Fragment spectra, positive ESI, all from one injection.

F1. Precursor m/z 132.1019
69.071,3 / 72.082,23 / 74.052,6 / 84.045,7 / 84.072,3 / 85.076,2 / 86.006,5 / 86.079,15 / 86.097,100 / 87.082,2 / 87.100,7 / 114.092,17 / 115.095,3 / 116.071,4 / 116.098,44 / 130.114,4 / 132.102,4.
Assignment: Ion C6H14NO2+, likely [M+H]+ of C6H13NO2; structure open. A better scan would help confirm this. Elutes at 12.1 min. Energy setting: 30.
Peak formulas, by exact mass: 132.102 C6H14NO2+ precursor; 114.092 C6H12NO+ (loss of H2O); 86.097 C5H12N+ (loss of CH2O2); 84.045 C4H6NO+ (loss of C2H8O); 72.082 C4H10N+ (loss of C2H4O2)

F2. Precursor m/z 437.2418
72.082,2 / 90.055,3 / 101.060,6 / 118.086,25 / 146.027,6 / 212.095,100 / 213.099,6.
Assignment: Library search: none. Formula: undetermined. Low-mass fragments fit 118.086 C5H12NO2+, 101.060 C5H9O2+. Elutes at 12.1 min. Energy setting: 30.

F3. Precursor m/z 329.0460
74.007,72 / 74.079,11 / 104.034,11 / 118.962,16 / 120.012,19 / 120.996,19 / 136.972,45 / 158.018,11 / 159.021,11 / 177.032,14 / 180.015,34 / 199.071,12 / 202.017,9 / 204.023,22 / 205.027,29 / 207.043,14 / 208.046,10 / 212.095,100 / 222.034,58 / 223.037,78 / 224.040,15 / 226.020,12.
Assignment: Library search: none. Formula: undetermined. Low-mass fragments fit 104.034 C3H6NO3+. Elutes at 12.1 min. Energy setting: 30.

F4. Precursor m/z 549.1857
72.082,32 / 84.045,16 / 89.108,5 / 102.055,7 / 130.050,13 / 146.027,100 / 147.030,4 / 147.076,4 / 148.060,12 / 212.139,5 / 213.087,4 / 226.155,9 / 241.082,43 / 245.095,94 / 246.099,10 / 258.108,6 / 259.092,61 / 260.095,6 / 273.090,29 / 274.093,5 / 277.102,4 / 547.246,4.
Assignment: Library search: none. Formula: undetermined. Low-mass fragments fit 130.050 C5H8NO3+, 102.055 C4H8NO2+, 84.045 C4H6NO+, 72.082 C4H10N+. Often a marker: 84.045 (glutamate or glutamine fragment); isomers are possible. Elutes at 12.0 min. Energy setting: 30.

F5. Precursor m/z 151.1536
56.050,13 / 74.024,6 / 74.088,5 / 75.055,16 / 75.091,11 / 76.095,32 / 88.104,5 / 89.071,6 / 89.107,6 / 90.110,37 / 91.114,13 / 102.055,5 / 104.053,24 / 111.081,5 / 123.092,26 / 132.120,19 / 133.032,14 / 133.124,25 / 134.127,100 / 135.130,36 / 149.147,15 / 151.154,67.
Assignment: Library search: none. Formula: undetermined. Mass differences fit NH3 to 134.127. Low-mass fragments fit 89.107 C4H13N2+, 75.091 C3H11N2+. Elutes at 11.9 min. Energy setting: 30.

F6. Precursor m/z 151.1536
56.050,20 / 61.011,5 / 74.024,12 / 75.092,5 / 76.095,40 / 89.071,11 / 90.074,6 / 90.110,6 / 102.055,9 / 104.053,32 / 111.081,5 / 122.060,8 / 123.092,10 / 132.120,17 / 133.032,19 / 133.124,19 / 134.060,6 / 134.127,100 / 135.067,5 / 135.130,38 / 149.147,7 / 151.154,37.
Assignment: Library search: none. Formula: undetermined. Mass differences fit NH3 to 134.127. Low-mass fragments fit 75.092 C3H11N2+. Elutes at 12.1 min. Energy setting: 30.

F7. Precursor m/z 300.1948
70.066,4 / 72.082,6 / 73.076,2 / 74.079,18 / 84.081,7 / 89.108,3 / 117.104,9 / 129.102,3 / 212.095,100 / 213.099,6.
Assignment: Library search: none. Formula: undetermined. Low-mass fragments fit 84.081 C5H10N+, 72.082 C4H10N+. Elutes at 12.0 min. Energy setting: 30.

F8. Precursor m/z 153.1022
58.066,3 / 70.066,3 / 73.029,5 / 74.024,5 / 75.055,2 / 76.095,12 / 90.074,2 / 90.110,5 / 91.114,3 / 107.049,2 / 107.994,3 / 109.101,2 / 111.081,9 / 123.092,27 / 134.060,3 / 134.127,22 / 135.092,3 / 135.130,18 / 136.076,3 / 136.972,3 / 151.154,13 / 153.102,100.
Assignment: Ion C8H13N2O+, likely [M+H]+ of C8H12N2O; structure open. Elutes at 12.1 min. Energy setting: 30.

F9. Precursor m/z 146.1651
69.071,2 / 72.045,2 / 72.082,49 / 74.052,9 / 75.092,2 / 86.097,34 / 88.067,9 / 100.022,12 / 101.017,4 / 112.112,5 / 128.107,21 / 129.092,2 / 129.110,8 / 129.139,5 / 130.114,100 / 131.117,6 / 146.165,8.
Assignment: Ion formula C7H20N3+; adduct and structure open. Some main peaks are unassigned, so the spectrum may be mixed. Elutes at 12.0 min. Energy setting: 30.

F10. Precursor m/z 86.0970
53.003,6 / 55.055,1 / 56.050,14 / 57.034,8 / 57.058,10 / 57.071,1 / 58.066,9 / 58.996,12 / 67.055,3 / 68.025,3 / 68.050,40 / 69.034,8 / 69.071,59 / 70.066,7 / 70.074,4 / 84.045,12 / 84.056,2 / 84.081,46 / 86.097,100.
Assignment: Ion C5H12N+, likely [M+H]+ of C5H11N; structure open. Elutes at 12.1 min. Energy setting: 30.

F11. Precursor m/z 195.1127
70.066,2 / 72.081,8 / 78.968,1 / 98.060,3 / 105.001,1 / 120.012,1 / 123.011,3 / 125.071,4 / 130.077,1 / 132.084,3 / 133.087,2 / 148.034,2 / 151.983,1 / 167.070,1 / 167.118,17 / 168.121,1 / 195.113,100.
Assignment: Ion C10H15N2O2+, likely [M+H]+ of C10H14N2O2; structure open. Elutes at 12.2 min. Energy setting: 30.
Structure candidates for C10H14N2O2 [M+H]+, most likely first: O=C1C2CCCN2C(=O)C2CCCN12: 45%; C=CCC1NC(=O)C2CCCN2C1=O: 7%; CC(C)=C1NC(=O)C2CCCN2C1=O (in silico): 4%; 3,6-bis(prop-2-enyl)piperazine-2,5-dione, C=CCC1NC(=O)C(CC=C)NC1=O: 3%; not listed: 41%
Peak formulas, by exact mass: 195.113 C10H15N2O2+ precursor; 167.118 C9H15N2O+ (loss of CO); 125.071 C6H9N2O+ (loss of C4H6O); 98.060 C5H8NO+ (loss of C5H7NO); 72.081 C4H10N+; 70.066 C4H8N+

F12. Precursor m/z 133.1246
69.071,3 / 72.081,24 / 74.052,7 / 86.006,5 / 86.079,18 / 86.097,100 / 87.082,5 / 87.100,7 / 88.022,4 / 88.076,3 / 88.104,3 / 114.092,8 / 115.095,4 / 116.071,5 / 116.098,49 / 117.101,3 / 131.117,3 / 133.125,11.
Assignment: Tentative composition C6H15N2O+. The selected precursor is its M+2 isotope peak. Elutes at 12.1 min. Energy setting: 30.

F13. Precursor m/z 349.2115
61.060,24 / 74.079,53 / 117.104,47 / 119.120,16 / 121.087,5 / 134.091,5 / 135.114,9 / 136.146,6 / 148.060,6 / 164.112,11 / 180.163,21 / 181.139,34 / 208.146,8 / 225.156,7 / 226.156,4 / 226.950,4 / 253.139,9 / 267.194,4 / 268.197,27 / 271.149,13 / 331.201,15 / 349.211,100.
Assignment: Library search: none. Formula: undetermined. Mass differences fit H2O to 331.201. Elutes at 12.0 min. Energy setting: 30.

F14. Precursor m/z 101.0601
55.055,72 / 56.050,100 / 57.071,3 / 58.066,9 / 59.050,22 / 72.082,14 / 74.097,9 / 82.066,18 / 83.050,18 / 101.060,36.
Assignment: Ion C5H9O2+, likely [M+H]+ of C5H8O2; structure open. Elutes at 12.1 min. Energy setting: 30.

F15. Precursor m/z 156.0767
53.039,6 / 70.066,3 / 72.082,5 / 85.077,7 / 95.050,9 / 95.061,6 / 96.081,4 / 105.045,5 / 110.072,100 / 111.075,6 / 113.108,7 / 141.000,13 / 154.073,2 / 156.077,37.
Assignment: Likely histidine, NC(Cc1c[nH]cn1)C(=O)O (C6H9N3O2, [M+H]+). Elutes at 12.0 min. Energy setting: 30.
Structure candidates for C6H9N3O2 [M+H]+, most likely first: histidine, NC(Cc1c[nH]cn1)C(=O)O: 87%; not listed: 13%
Peak formulas, by exact mass: 156.077 C6H10N3O2+ precursor; 110.072 C5H8N3+ histidine immonium; 95.061 C5H7N2+ (loss of CH3NO2); 85.077 C4H9N2+ (loss of C2HNO2); 72.082 C4H10N+ (loss of C2N2O2); 53.039 C4H5+

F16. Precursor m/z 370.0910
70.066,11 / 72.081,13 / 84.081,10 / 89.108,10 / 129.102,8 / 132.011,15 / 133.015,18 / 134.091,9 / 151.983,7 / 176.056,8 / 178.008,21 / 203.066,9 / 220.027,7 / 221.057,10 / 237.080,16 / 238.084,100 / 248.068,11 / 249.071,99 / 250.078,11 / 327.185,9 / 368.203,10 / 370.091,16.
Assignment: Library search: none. Formula: undetermined. Low-mass fragments fit 89.108 C4H13N2+, 84.081 C5H10N+, 72.081 C4H10N+, 70.066 C4H8N+. Elutes at 11.9 min. Energy setting: 30.

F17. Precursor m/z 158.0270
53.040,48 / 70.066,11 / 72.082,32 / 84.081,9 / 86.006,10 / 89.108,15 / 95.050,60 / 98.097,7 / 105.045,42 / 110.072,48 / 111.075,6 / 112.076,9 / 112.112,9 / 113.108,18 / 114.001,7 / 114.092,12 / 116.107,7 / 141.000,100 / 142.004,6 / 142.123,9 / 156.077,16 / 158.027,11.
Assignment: [M+H]+ of C6H7NO2S; best candidate, uncertain: Benzenesulfonamide, NS(=O)(=O)c1ccccc1. Likely class: Benzene and substituted derivatives. Elutes at 12.2 min. Energy setting: 30.
Structure candidates for C6H7NO2S [M+H]+, most likely first: Benzenesulfonamide, NS(=O)(=O)c1ccccc1: 61%; not listed: 39%
Peak formulas, by exact mass: 158.027 C6H8NO2S+ precursor; 141.000 C6H5O2S+ (loss of NH3); 114.001 C4H4NOS+ (loss of C2H4O); 95.050 C6H7O+ (loss of HNOS); 86.006 C3H4NS+ (loss of C3H4O2); 70.066 C4H8N+ (loss of C2O2S); 53.040 C4H5+

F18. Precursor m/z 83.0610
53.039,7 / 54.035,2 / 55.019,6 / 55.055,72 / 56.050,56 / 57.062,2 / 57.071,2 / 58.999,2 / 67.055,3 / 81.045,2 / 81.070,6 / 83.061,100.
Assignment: Tentative composition C4H7N2+. Elutes at 12.1 min. Energy setting: 30.

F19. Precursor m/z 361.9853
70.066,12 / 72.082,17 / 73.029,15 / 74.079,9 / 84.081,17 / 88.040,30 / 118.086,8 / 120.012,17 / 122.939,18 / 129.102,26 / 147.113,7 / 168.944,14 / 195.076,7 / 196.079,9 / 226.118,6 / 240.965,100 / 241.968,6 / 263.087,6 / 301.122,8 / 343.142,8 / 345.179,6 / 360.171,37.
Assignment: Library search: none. Formula: undetermined. Low-mass fragments fit 147.113 C6H15N2O2+, 118.086 C5H12NO2+, 88.040 C3H6NO2+, 84.081 C5H10N+, 73.029 C3H5O2+, 72.082 C4H10N+, 70.066 C4H8N+. Often a marker: 84.081 (lysine or pipecolate immonium); isomers are possible. Elutes at 12.0 min. Energy setting: 30.

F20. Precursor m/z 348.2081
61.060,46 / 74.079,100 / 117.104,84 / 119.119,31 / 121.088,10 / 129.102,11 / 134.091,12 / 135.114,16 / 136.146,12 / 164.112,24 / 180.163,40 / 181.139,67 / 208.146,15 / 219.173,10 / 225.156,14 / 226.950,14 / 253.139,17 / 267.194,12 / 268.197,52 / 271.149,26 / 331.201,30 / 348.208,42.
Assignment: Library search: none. Formula: undetermined. Elutes at 12.0 min. Energy setting: 30.

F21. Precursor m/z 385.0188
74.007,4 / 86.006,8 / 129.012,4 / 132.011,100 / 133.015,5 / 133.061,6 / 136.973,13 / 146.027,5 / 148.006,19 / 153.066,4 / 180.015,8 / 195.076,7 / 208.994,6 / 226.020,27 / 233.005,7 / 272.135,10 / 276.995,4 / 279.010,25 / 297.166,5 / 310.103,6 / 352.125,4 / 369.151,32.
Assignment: Tentative composition C11H17N2O7S3+. Elutes at 12.2 min. Energy setting: 30.
Peak formulas, by exact mass: 279.010 C8H11N2O5S2+; 276.995 C8H9N2O5S2+; 233.005 C7H9N2O3S2+; 226.020 C6H12NO4S2+; 208.994 C6H9O4S2+; 195.076 C9H11N2O3+; 148.006 C4H6NO3S+; 146.027 C5H8NO2S+; 133.061 C4H9N2O3+; 132.011 C4H6NO2S+; 129.012 C4H5N2OS+; 86.006 C3H4NS+; 74.007 C2H4NS+

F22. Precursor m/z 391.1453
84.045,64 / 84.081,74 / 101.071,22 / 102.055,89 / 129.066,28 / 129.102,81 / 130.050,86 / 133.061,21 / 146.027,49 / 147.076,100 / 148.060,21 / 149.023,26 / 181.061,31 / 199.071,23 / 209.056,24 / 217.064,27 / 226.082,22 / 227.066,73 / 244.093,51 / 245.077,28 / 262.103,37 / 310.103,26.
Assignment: [M+H]+ of C14H22N4O9; a weak lead is Glu-Asp-Gln, NC(=O)CCC(NC(=O)C(CC(=O)O)NC(=O)C(N)CCC(=O)O)C(=O)O or something close to it. Elutes at 11.9 min. Energy setting: 30.
Structure candidates for C14H22N4O9 [M+H]+, most likely first: Glu-Asp-Gln, NC(=O)CCC(NC(=O)C(CC(=O)O)NC(=O)C(N)CCC(=O)O)C(=O)O: 14%; not listed: 86%
Peak formulas, by exact mass: 310.103 C13H16N3O6+ (loss of CH7NO3); 262.103 C9H16N3O6+; 245.077 C9H13N2O6+; 244.093 C9H14N3O5+; 227.066 C9H11N2O5+; 226.082 C9H12N3O4+; 209.056 C9H9N2O4+; 199.071 C8H11N2O4+; 181.061 C8H9N2O3+; 149.023 C8H5O3+; 148.060 C5H10NO4+; 147.076 C5H11N2O3+; 133.061 C4H9N2O3+; 130.050 C5H8NO3+; 129.102 C6H13N2O+; 129.066 C5H9N2O2+; 102.055 C4H8NO2+; 101.071 C4H9N2O+; 84.081 C5H10N+; 84.045 C4H6NO+

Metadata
Source: Mus musculus gut microbiota
MS platform: Thermo Q Exactive Orbitrap
Sample metadata: time: 24 h; dose: 4 g/L; material: culture medium of fecal microbiota; treatment: 13C-inulin; method: HILIC positive mode; chromatography: HILIC; SeQuant ZIC-HILIC (150 x 2.1mm, 5um)
Dataset: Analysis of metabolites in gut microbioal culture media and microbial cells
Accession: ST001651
